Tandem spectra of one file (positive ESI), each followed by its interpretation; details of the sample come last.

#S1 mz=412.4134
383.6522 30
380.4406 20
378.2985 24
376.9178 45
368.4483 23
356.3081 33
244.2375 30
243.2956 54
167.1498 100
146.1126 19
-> Tentative composition C26H54NO2+. Some main peaks are unassigned, so the spectrum may be mixed. tR 48.0 min.

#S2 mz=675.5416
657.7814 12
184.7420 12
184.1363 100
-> Tentative composition C37H76N2O6P+. This scan alone may not settle the call. (p = 0.88). tR 45.8 min.

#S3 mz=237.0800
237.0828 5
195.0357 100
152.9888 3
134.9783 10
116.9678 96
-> Probably not a sample metabolite as such: calcium adduct ion, CaC8H21O3S+. (p = 0.93). tR 46.9 min.

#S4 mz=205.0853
187.1118 24
177.0906 100 C11H13O2+
162.1271 33
159.0802 63 C11H11O+
149.1321 18
149.0954 21 C10H13O+
148.1118 43
135.1166 25
135.0803 32 C9H11O+
121.1008 23 C9H13+
-> Tentative composition C12H13O3+. (p = 0.82). tR 47.3 min.

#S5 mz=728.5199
711.0100 3
672.6464 23
671.7716 4
515.5237 5
184.1328 100 C10H18NO2+
-> Tentatively the lipid PC 32:3 (C40H74NO8P, [M+H]+). (p = 0.53). tR 46.1 min.

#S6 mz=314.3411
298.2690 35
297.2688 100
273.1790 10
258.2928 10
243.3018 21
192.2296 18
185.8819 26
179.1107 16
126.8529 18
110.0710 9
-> Tentative composition C20H44NO+. This scan alone may not settle the call. Some main peaks are unassigned, so the spectrum may be mixed. tR 47.4 min.

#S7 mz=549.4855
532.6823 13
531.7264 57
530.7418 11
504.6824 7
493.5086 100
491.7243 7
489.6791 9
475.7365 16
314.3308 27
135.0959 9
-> The ion is C35H65O4+. This scan alone may not settle the call. tR 46.6 min.

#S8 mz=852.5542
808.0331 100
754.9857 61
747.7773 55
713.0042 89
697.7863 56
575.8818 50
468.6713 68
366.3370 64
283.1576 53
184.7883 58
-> Tentative composition C43H83NO13P+. This ion alone may not settle the call. Some main peaks are unassigned, so the spectrum may be mixed. tR 47.0 min.

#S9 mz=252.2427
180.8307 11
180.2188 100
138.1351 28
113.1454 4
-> The ion is C15H30N3+. This scan alone may not settle the call. Some main peaks are unassigned, so the spectrum may be mixed. tR 46.8 min.

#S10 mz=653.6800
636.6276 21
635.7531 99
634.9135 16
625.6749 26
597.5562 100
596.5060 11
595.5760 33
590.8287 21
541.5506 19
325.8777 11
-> Tentative composition C42H87N2O2+. The selected precursor is its M+2 isotope peak. tR 46.3 min.

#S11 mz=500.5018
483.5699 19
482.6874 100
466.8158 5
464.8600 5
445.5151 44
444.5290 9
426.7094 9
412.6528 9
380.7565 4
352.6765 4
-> The ion is C31H66NO3+. This scan alone may not settle the call. tR 46.8 min.

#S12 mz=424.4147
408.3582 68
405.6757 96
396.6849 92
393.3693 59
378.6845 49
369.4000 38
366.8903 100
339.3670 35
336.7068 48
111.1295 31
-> Tentative composition C27H54NO2+. This scan alone may not settle the call. Some main peaks are unassigned, so the spectrum may be mixed. tR 47.7 min.

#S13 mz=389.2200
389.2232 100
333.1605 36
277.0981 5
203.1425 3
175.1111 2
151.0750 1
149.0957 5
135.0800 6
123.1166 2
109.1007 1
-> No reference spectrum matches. Tentative formulas, best first: C25H29N2O2+, score 0.56. Top candidate: [M+H]+ of C25H28N2O2. Under C25H29N2O2+: fragment formulas: 333.1605 C21H21N2O2+, 277.0981 C17H13N2O2+, 203.1425 C14H19O+, 175.1111 C12H15O+, 149.0957 C10H13O+, 135.0800 C9H11O+, 123.1166 C9H15+. tR 46.2 min.

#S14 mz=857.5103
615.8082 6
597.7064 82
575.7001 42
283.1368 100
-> Tentative composition C43H79NaO13P+. This scan alone may not settle the call. Some main peaks are unassigned, so the spectrum may be mixed. tR 47.0 min.

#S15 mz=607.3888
607.3896 13 C38H56O4P+ precursor
551.3273 65 C34H48O4P+
495.2643 100 C30H40O4P+
439.2025 5 C26H32O4P+
-> Tentative composition C38H56O4P+. (p = 0.70). tR 47.2 min.
Chance of each structure for C38H55O4P [M+H]+: CC(C)(C)c1ccc(OP(=O)(Oc2ccc(C(C)(C)C)cc2C(C)(C)C)Oc2ccc(C(C)(C)C)cc2C(C)(C)C)cc1 (in silico): 0.14; other: 0.86

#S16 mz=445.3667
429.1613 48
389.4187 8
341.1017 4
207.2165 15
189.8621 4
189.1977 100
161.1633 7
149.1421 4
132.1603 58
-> Tentative composition C27H50NaO3+. This ion alone may not settle the call. Some main peaks are unassigned, so the spectrum may be mixed. tR 45.7 min.

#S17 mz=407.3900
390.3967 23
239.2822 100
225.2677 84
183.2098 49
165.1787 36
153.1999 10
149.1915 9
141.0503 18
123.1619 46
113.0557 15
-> The ion is C27H51O2+. This scan alone may not settle the call. Some main peaks are unassigned, so the spectrum may be mixed. tR 47.3 min.

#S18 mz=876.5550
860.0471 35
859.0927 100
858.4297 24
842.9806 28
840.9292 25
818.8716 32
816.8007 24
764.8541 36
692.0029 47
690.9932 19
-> Tentative composition C50H79NNaO10+. This ion alone may not settle the call. Some main peaks are unassigned, so the spectrum may be mixed. tR 46.9 min.

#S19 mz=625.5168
608.5030 6
607.7004 23
606.8714 7
569.5884 21
567.5204 7
512.6154 6
365.3842 7
363.4004 9
339.3979 100 C24H51+
319.3811 16
-> Likely formula C41H70O5 ([M+H-H2O]+, ion C41H69O4+). Likely class: Glycerolipids. This scan alone may not settle the call. (p = 0.91). tR 47.3 min.

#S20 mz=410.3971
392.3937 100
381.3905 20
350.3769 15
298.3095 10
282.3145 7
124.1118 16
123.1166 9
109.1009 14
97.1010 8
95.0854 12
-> Likely formula C26H51NO2 ([M+H]+, ion C26H52NO2+). tR 46.8 min.

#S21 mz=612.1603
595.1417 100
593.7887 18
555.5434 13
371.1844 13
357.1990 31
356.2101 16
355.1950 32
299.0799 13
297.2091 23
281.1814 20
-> Reads as siloxane background ion. This scan alone may not settle the call. (p = 0.93). tR 47.5 min.

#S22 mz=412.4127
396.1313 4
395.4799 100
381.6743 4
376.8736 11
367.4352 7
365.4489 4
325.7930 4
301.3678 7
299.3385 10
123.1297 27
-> The ion is C26H54NO2+. This scan alone may not settle the call. Some main peaks are unassigned, so the spectrum may be mixed. tR 47.0 min.

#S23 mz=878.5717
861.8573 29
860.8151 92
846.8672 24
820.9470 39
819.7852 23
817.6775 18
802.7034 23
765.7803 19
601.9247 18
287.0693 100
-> Tentative composition C45H85NO13P+. Some main peaks are unassigned, so the spectrum may be mixed. tR 47.5 min.

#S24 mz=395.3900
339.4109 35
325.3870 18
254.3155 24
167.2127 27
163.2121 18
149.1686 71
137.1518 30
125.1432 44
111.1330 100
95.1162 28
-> The ion is C26H51O2+. This scan alone may not settle the call. Some main peaks are unassigned, so the spectrum may be mixed. tR 46.7 min.

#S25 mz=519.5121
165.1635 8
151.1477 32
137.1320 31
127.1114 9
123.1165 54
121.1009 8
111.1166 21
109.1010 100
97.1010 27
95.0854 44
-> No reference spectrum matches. Tentative formulas, best first: C35H67O2+, score 0.61. Under C35H67O2+: peaks explained: 165.1635 C12H21+, 151.1477 C11H19+, 137.1320 C10H17+, 127.1114 C8H15O+, 123.1165 C9H15+, 121.1009 C9H13+, 111.1166 C8H15+, 109.1010 C8H13+, 97.1010 C7H13+, 95.0854 C7H11+. tR 45.8 min.

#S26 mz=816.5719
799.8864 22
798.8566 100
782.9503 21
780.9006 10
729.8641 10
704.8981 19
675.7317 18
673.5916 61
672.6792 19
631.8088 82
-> The ion is C44H83NO10P+. This scan alone may not settle the call. Some main peaks are unassigned, so the spectrum may be mixed. tR 46.1 min.

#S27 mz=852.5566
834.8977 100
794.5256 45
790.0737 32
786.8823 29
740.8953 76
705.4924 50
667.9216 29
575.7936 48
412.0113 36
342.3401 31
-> Tentative composition C43H83NO13P+. Some main peaks are unassigned, so the spectrum may be mixed. tR 46.0 min.

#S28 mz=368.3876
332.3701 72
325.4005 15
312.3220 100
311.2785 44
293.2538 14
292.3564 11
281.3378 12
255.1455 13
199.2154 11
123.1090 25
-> Tentative composition C24H50NO+. Some main peaks are unassigned, so the spectrum may be mixed. tR 48.0 min.

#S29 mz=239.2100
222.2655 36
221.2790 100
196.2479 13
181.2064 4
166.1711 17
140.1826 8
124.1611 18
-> The ion is C14H27N2O+. This scan alone may not settle the call. Some main peaks are unassigned, so the spectrum may be mixed. tR 46.4 min.

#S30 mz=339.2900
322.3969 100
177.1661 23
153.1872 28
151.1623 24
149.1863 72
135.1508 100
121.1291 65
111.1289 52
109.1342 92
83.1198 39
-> The ion is C21H39O3+. This scan alone may not settle the call. Some main peaks are unassigned, so the spectrum may be mixed. tR 47.1 min.

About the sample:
Organism or sample type: Homo sapiens
Acquired on: LTQ Orbitrap Velos
Sample: treatment: mock infection; time: 0 h; material: primary human airway epithelial cells; method: lipidomics LC-MS/MS positive mode, HSS T3 column, LTQ Orbitrap Velos
Data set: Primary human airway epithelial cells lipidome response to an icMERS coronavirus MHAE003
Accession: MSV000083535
